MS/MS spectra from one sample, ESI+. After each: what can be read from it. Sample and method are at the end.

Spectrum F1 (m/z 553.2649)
535.2531 9 C25H43O10S+ (loss of H2O)
327.2499 10 C19H35O4+
309.2395 34 C19H33O3+
235.2034 100 C16H27O+
217.1930 89 C16H25+
175.1465 6 C13H19+
161.1310 14 C12H17+
151.1467 13 C11H19+
147.1154 10 C11H15+
137.1312 8 C10H17+
135.1156 14 C10H15+
133.1000 12 C10H13+
123.1158 7 C9H15+
121.1001 10 C9H13+
Assignment: Best ion formula, uncertain: C25H45O11S+. It comes off at 7.4 min.

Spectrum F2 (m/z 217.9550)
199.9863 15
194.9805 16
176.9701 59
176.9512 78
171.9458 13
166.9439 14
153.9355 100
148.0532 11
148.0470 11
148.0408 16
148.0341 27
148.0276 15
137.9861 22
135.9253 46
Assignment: Reads as inorganic or metal-containing ion. It comes off at 7.6 min.

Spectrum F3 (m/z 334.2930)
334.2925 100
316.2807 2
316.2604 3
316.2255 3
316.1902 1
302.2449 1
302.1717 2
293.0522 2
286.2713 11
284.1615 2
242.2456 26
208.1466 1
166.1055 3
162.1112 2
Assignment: Candidate ion formulas, none certain: C18H40NO4+ (score 0.82, explains 40%). If right, neutral C18H39NO4, [M+H]+. Under C18H40NO4+: fragment formulas: 286.2713 C17H36NO2+, 242.2456 C15H32NO+, 166.1055 C6H16NO4+, 162.1112 C7H16NO3+. It comes off at 7.7 min.

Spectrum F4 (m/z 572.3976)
572.3985 6 precursor
555.3692 9 C27H55O11+ (loss of NH3)
554.2660 2
328.2535 5
327.2497 2
309.2242 2
305.1926 5 C15H29O6+
251.1830 3
247.1517 8 C12H23O5+
233.1725 4
189.1104 14 C9H17O4+
175.1312 6 C9H19O3+
131.0691 100 C6H11O3+
Assignment: C27H58NO11+; most likely C27H54O11 as [M+NH4]+. No structure assigned. It comes off at 7.6 min.
Possible structures for C27H54O11 [M+NH4]+ (probability): CC(O)COC(C)COC(C)COC(C)COC(C)COC(C)COC(C)COC(C)COC(C)C(=O)O (in silico), p=0.11; CC(O)COC(C)COC(C)COC(C)COC(C)COC(C)COC(C)COC(C)COCCC(=O)O, p=0.05; CC(O)COC(C)COC(C)COC(C)C(=O)OC(C)COC(C)COC(C)COC(C)COC(C)CO, p=0.03; not listed, p=0.81

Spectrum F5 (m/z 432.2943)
432.2919 100 precursor
426.1205 2
414.2847 3
396.3484 2
365.8986 2
313.6991 2
292.6926 2
279.2301 3
258.7409 2
227.7944 2
164.0916 22 C7H10N5+
150.0898 3 C9H12NO+
136.0606 73 C5H6N5+
135.1154 2
Assignment: C23H38N5O3+; most likely C23H37N5O3 as [M+H]+. No structure assigned. It comes off at 7.8 min.
Possible structures for C23H37N5O3 [M+H]+ (probability): O=C(O)CCCCCCCCCCCCCCCCC(=O)Nc1ncnc2nc[nH]c12 (in silico), p=0.14; 10-(6-aminopurin-9-yl)-8-oxooctadecanoic acid, CCCCCCCCC(CC(=O)CCCCCCC(=O)O)n1cnc2c(N)ncnc21, p=0.11; 9-(6-aminopurin-9-yl)-8-oxooctadecanoic acid, CCCCCCCCCC(C(=O)CCCCCCC(=O)O)n1cnc2c(N)ncnc21, p=0.07; not listed, p=0.68

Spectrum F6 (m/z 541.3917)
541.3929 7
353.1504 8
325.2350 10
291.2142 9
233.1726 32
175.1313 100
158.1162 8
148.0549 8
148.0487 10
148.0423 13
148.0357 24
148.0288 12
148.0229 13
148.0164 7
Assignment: Small ions: 158.1162 C8H16NO2+, 148.0487 C7H6N3O+. Candidate ion formulas, none certain: C28H53N4O6+ (score 0.14, explains 64%). It comes off at 7.4 min.

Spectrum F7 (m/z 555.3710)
329.2664 4
311.2555 12
237.2192 12 C16H29O+
219.2086 7 C16H27+
189.1104 6 C9H17O4+
175.1314 3
148.0519 4
148.0453 6
148.0391 7
148.0322 8
148.0261 6
148.0193 4
135.1154 3
131.0691 100 C6H11O3+
Assignment: Best ion formula, uncertain: C27H55O11+. Another ion of the same compound would help confirm this. It comes off at 7.5 min.

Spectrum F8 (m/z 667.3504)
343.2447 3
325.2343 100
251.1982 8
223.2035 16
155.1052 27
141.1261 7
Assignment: Small ions: 155.1052 C9H15O2+, 141.1261 C9H17O+. Candidate ion formulas, none certain: C31H55O15+ (score 0.30, explains 100%). It comes off at 7.3 min.

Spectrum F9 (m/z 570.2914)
535.2529 13 C25H43O10S+ (loss of H2O + NH3)
327.2499 21 C19H35O4+
309.2397 28 C19H33O3+
235.2034 100 C16H27O+
227.1622 7 C13H23O3+
217.1930 78 C16H25+
161.1310 11 C12H17+
151.1469 8 C11H19+
147.1154 5 C11H15+
137.1310 6 C10H17+
135.1156 10 C10H15+
133.0999 6 C10H13+
123.1157 5 C9H15+
121.1003 7 C9H13+
Assignment: C25H48NO11S+; most likely C25H44O11S as [M+NH4]+. No structure assigned. It comes off at 7.4 min.

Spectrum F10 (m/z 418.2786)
418.2766 89 precursor
150.0898 4 C9H12NO+
136.0605 100 C5H6N5+
Assignment: C22H36N5O3+; most likely C22H35N5O3 as [M+H]+. No structure assigned. It comes off at 7.4 min.

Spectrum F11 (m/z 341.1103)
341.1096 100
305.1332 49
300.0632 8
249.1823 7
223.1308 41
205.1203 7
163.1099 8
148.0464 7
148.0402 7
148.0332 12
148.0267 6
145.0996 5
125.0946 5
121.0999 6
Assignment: Precursor loses HCl to 305.1332. Small ions: 163.1099 C11H15O+, 145.0996 C11H13+, 125.0946 C8H13O+, 121.0999 C9H13+. It comes off at 7.6 min.

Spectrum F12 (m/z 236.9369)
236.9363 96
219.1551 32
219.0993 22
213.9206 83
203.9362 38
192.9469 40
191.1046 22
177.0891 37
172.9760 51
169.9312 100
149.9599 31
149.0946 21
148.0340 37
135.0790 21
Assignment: Reads as inorganic or metal-containing ion. It comes off at 7.3 min.

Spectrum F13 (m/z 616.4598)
616.4600 32 precursor
599.4318 36 C30H63O11+ (loss of NH3)
580.2841 10
372.2798 8
367.2663 4 C18H39O7+
354.2712 12
349.2556 9
309.2241 5 C15H33O6+
291.2138 17 C15H31O5+
280.2337 5
233.1724 54 C12H25O4+
215.1257 8 C11H19O4+
175.1311 100 C9H19O3+
158.1158 6 C8H16NO2+
Assignment: Tentatively PPG (10), CC(O)COC(C)COC(C)COC(C)COC(C)COC(C)COC(C)COC(C)COC(C)COC(C)CO or a related isomer (C30H62O11, [M+NH4]+). It comes off at 8.0 min.
Possible structures for C30H62O11 [M+NH4]+ (probability): PPG (10), CC(O)COC(C)COC(C)COC(C)COC(C)COC(C)COC(C)COC(C)COC(C)COC(C)CO, p=0.27; not listed, p=0.73

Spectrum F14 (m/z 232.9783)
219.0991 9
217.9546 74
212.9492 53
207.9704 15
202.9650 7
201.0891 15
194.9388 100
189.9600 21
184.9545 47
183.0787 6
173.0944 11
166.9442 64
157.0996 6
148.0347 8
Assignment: Reads as inorganic or metal-containing ion. It comes off at 7.9 min.

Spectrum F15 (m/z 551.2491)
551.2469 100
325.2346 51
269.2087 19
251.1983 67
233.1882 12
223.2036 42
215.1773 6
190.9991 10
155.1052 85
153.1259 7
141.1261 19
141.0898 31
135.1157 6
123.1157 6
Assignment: Small ions: 155.1052 C9H15O2+, 153.1259 C10H17O+, 141.1261 C9H17O+, 141.0898 C8H13O2+, 135.1157 C10H15+, 123.1157 C9H15+. Candidate ion formulas, none certain: C26H39N4O7S+ (score 0.50, explains 97%). It comes off at 7.5 min.

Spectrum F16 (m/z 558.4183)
558.4177 29 precursor
541.3911 60 C27H57O10+ (loss of NH3)
434.1378 5
400.0911 5
371.9291 5
367.2651 7 C18H39O7+ (loss of C9H21NO3)
358.7552 6
349.2562 6
322.1202 5
309.2245 6 C15H33O6+
291.2143 14 C15H31O5+
251.1827 8 C12H27O5+
233.1725 48 C12H25O4+
175.1312 100 C9H19O3+
Assignment: Tentatively PPG (9), CC(O)COC(C)COC(C)COC(C)COC(C)COC(C)COC(C)COC(C)COC(C)CO or a related isomer (C27H56O10, [M+NH4]+). It comes off at 7.3 min.
Possible structures for C27H56O10 [M+NH4]+ (probability): PPG (9), CC(O)COC(C)COC(C)COC(C)COC(C)COC(C)COC(C)COC(C)COC(C)CO, p=0.17; not listed, p=0.83

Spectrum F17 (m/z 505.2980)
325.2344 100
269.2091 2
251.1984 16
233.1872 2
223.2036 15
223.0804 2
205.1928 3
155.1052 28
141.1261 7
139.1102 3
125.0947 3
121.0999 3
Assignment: Precursor loses C6H12O6 to 325.2344. Small ions: 155.1052 C9H15O2+, 141.1261 C9H17O+. Candidate ion formulas, none certain: C26H41N4O6+ (score 0.24, explains 95%); C25H45O10+ (score 0.18, explains 87%). It comes off at 7.4 min.

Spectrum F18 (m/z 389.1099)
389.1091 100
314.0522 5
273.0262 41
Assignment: Candidate ion formulas, none certain: C22H17N2O5+ (score 0.38, explains 54%). It comes off at 7.9 min.

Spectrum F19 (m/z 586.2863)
551.2475 62 C25H43O11S+ (loss of H2O + NH3)
325.2343 100 C19H33O4+
269.2089 4
251.1982 29 C16H27O2+
233.1883 5 C16H25O+
223.2036 16 C15H27O+
215.1777 2
205.1935 5 C15H25+
199.1311 3
155.1052 23 C9H15O2+
141.1260 5 C9H17O+
125.0948 5 C8H13O+
Assignment: Best ion formula, uncertain: C25H48NO12S+. It comes off at 7.7 min.

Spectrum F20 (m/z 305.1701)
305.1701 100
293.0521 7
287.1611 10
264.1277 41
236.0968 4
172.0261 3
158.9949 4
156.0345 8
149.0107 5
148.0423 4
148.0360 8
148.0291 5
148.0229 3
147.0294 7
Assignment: Not annotated. It comes off at 7.7 min.

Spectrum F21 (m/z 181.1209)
181.1206 100 precursor
163.1103 25 C11H15O+ (loss of H2O)
153.1258 2 C10H17O+ (loss of CO)
148.0343 1
145.0999 10 C11H13+ (loss of 2 H2O)
140.9901 1
139.9866 54
139.0741 7 C8H11O2+ (loss of C3H6)
139.0168 2
135.1156 32 C10H15+ (loss of CH2O2)
125.0585 3 C7H9O2+ (loss of C4H8)
123.0794 3 C8H11O+ (loss of C3H6O)
121.1001 11 C9H13+ (loss of C2H4O2)
121.0638 3 C8H9O+ (loss of C3H8O)
Assignment: Composition C11H17O2+; not identified further. It comes off at 7.7 min.

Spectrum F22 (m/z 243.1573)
243.1552 22 precursor
229.1413 100 C12H21O4+ (loss of CH2)
226.0791 75
201.9735 18
193.1203 22 C12H17O2+ (loss of CH6O2)
178.9581 26
175.1101 30 C12H15O+ (loss of CH8O3)
165.1257 40 C11H17O+ (loss of C2H6O3)
157.0997 23 C12H13+ (loss of CH10O4)
148.0445 19
148.0384 24
148.0312 22
147.1154 95 C11H15+ (loss of C2H8O4)
123.1154 17 C9H15+ (loss of C4H8O4)
Assignment: Best ion formula, uncertain: C13H23O4+. It comes off at 7.9 min.

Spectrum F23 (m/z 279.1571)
279.1551 6 precursor
261.1950 3
219.0547 13
214.9207 3
201.0442 2
190.0477 2
149.0219 100 C8H5O3+ (loss of C8H18O)
148.0364 3
Assignment: Best ion formula, uncertain: C16H23O4+. This spectrum alone may not be enough to confirm it. It comes off at 7.3 min.

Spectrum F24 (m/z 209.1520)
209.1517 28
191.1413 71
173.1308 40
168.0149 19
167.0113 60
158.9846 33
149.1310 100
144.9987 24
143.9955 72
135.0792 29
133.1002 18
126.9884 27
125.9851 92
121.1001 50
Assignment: C13H21O2+; most likely C13H20O2 as [M+H]+. No structure assigned. It comes off at 7.8 min.

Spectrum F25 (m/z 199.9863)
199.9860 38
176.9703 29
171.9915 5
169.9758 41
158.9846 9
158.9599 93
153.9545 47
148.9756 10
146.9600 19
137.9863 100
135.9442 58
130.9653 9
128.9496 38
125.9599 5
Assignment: Reads as inorganic or metal-containing ion. It comes off at 7.6 min.

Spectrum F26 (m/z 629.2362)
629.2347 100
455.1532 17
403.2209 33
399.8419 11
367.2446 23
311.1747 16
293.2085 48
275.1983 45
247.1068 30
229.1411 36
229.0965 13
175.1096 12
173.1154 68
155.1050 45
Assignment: Small ions: 173.1154 C9H17O3+, 155.1050 C9H15O2+. It comes off at 7.3 min.

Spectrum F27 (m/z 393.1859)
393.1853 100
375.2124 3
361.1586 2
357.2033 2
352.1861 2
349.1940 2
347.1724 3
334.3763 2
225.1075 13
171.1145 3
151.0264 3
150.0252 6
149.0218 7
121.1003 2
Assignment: Precursor loses CH4O to 361.1586. Small ions: 121.1003 C9H13+. It comes off at 7.8 min.

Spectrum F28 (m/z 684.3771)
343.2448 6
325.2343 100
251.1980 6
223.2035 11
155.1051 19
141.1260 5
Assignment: Small ions: 155.1051 C9H15O2+, 141.1260 C9H17O+. It comes off at 7.4 min.

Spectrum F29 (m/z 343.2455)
325.2342 53 C19H33O4+ (loss of H2O)
251.1980 18 C16H27O2+ (loss of C3H8O3)
240.2299 4
233.1878 5 C16H25O+ (loss of C3H10O4)
223.2034 42 C15H27O+ (loss of C4H8O4)
205.1931 5 C15H25+ (loss of C4H10O5)
155.1051 100 C9H15O2+ (loss of C10H20O3)
141.1260 32 C9H17O+
139.1104 4
135.1156 5 C10H15+
125.0949 4 C8H13O+
123.1157 6 C9H15+
121.1001 7 C9H13+
Assignment: Tentatively the lipid MG 16:2;O (C19H34O5, [M+H]+). It comes off at 8.0 min.

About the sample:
MS platform: Orbitrap Fusion
Study design: Interlaboratory comparison of LC-MS profiling of marine dissolved organic matter and algal extracts. Samples include algal extract alone, a marine DOM matrix, and mixtures of algal extract with the matrix at different proportions.
Preparation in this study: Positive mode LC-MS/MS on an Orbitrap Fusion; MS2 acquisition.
Method: positive mode, MS2, Orbitrap Fusion
Study: DOM Interlab-LCMS 2021 - lab20
